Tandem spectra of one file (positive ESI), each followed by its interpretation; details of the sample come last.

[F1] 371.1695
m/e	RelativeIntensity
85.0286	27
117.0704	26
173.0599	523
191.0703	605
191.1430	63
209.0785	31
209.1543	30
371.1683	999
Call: Ion C16H28NaO8+, likely [M+Na]+ of C16H28O8; structure open. Another ion of the same compound would help confirm this. Estimated probability 0.74. Eluted at 1.7 min.

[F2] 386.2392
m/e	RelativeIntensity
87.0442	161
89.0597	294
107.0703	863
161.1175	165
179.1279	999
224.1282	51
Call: Tentative formulas, best first: C16H36NO9+ 0.58. The first would be C16H32O9 as [M+NH4]+. If C16H36NO9+: peaks explained: 179.1279 C8H19O4+, 161.1175 C8H17O3+, 107.0703 C4H11O3+, 89.0597 C4H9O2+, 87.0442 C4H7O2+. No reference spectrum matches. Eluted at 0.8 min.

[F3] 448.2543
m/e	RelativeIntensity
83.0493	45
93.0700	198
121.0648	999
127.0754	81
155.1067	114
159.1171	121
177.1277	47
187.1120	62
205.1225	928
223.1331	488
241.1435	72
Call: Ion formula probably C21H38NO9+. Estimated probability 0.60. Eluted at 1.5 min.

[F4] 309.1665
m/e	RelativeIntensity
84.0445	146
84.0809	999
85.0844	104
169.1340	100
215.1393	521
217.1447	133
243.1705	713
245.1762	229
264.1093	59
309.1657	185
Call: Ion formula probably C12H25N2O7+. The call may need more than this one scan. Estimated probability 0.54. Eluted at 1.1 min.
Chance of each structure for C12H24N2O7 [M+H]+: fructosyl-lysine, NC(CCCCNCC(=O)C(O)C(O)C(O)CO)C(=O)O (29%); none of these (71%)

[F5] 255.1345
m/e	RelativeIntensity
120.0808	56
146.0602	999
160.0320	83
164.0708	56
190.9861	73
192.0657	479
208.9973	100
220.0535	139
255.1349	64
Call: Ion formula probably C12H19N2O4+. Estimated probability 0.68. Eluted at 0.6 min.

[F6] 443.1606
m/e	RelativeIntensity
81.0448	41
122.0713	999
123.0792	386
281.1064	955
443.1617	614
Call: Neutral losses: C6H10O5 to 281.1064. Fragments: 122.0713 C6H8N3+, 81.0448 C4H5N2+. Ion formula probably C18H27N4O7S+. Estimated probability 0.67. Eluted at 0.6 min.
Chance of each structure for C18H26N4O7S [M+H]+: Cc1ncc(Cn2c(C)c(CCOC3OC(CO)C(O)C(O)C3O)sc2=O)c(N)n1 (in silico) (17%); none of these (83%)

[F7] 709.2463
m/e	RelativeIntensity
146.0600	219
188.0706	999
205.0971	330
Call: Tentative formulas, best first: C32H41N2O16+ 0.18. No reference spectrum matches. Eluted at 1.1 min.

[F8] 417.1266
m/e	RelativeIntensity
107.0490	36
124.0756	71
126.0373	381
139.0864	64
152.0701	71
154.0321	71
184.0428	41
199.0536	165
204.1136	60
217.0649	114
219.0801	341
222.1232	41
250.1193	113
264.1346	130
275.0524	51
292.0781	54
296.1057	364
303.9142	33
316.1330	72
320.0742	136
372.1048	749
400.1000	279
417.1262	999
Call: Neutral losses: NH3 to 400.1000, CH3NO to 372.1048. Ion C16H25N4O5S2+, likely [M+H]+ of C16H24N4O5S2; structure open. Estimated probability 0.86. Eluted at 0.6 min.

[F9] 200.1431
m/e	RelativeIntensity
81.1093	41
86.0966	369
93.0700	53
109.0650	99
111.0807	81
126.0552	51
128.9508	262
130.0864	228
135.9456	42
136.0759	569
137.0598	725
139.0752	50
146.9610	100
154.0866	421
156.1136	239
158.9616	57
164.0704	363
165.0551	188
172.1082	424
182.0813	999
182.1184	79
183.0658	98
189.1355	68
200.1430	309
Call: Fragments with one fitting formula: 93.0700 C7H9+, 86.0966 C5H12N+. No formula scored well. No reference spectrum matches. Eluted at 0.9 min.

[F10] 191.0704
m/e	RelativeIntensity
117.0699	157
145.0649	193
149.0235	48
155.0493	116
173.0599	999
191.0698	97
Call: Neutral losses: H2O to 173.0599, 2 H2O to 155.0493, CH2O2 to 145.0649, C2H2O3 to 117.0699. Ion formula probably C11H11O3+. The call may need more than this one scan. Estimated probability 0.82. Eluted at 1.7 min.

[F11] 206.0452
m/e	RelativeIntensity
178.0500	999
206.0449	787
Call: Neutral losses: CO to 178.0500. Ion C10H8NO4+, likely [M+H]+ of C10H7NO4; structure open. Estimated probability 0.77. Eluted at 0.8 min.
Chance of each structure for C10H7NO4 [M+H]+: xanthurenic acid, O=C(O)c1cc(O)c2cccc(O)c2n1 (41%); 8-hydroperoxyquinoline-2-carboxylic acid, O=C(O)c1ccc2cccc(OO)c2n1 (4%); none of these (55%)

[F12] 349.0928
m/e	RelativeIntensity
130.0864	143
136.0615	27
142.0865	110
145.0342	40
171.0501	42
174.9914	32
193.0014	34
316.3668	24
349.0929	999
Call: Fragments with one fitting formula: 142.0865 C7H12NO2+, 136.0615 C5H6N5+, 130.0864 C6H12NO2+. No formula scored well. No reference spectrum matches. Eluted at 0.6 min.

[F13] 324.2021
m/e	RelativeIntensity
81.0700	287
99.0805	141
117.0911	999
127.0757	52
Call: Ion C14H30NO7+, likely [M+NH4]+ of C14H26O7; structure open. Estimated probability 0.82. Eluted at 0.8 min.

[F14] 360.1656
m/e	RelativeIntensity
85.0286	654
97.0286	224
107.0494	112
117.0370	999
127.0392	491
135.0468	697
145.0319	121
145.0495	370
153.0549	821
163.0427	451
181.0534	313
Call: Fragments with one fitting formula: 153.0549 C8H9O3+, 127.0392 C6H7O3+, 107.0494 C7H7O+, 97.0286 C5H5O2+, 85.0286 C4H5O2+. No formula scored well. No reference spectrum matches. Eluted at 0.8 min.

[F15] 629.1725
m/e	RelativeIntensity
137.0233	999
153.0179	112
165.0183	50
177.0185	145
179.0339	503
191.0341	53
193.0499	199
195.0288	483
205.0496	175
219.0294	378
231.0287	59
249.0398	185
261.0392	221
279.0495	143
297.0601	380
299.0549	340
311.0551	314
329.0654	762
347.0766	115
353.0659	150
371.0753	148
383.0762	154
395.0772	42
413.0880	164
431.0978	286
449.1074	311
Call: Neutral losses: C6H12O6 to 449.1074. Ion C27H33O17+, likely [M+H]+ of C27H32O17; structure open. Estimated probability 0.87. Eluted at 1.6 min.

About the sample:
Species: Cucumis melo (melon)
MS platform: Q Exactive
Sample: time: 5 days; material: leaves; treatment: co-inoculation Pseudomonas chlororaphis 1606 + Bacillus subtilis triple mutant
Title: bacterized leaves
Keywords: Leaves changes after bacterization
